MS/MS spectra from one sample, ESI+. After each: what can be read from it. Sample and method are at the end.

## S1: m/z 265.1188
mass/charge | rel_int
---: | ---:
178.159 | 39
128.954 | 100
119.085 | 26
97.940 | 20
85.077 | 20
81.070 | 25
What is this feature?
Best ion formula, uncertain: C13H17N2O4+. A better scan would help confirm this. It comes off at 12.0 min.

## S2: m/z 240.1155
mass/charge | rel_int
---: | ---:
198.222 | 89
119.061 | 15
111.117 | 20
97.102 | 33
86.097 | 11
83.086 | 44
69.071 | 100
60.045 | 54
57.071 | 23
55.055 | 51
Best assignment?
Ion C13H19ClNO+, likely [M+H]+ of C13H18ClNO; structure open. A better scan would help confirm this. It comes off at 12.0 min.
Annotated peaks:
  55.055 C4H7+
  57.071 C4H9+
  60.045 C2H6NO+
  69.071 C5H9+
  83.086 C6H11+
  86.097 C5H12N+
  97.102 C7H13+
  111.117 C8H15+

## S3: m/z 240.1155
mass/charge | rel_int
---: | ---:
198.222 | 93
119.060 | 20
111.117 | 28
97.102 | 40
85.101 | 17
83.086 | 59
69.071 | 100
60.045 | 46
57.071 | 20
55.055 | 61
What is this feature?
Ion C13H19ClNO+, likely [M+H]+ of C13H18ClNO; structure open. A better scan would help confirm this. It comes off at 12.1 min.
Annotated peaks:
  55.055 C4H7+
  57.071 C4H9+
  60.045 C2H6NO+
  69.071 C5H9+
  83.086 C6H11+
  85.101 C6H13+
  97.102 C7H13+
  111.117 C8H15+

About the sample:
Source given for the study: chemicals
Acquired on: Q Exactive Plus
Sample: setting: Metal surface; material: cyclobenzaprine; dose: 0.00001 uM; time: 10080 min
Dataset: Swabbing Project Massive Documents data
Keywords: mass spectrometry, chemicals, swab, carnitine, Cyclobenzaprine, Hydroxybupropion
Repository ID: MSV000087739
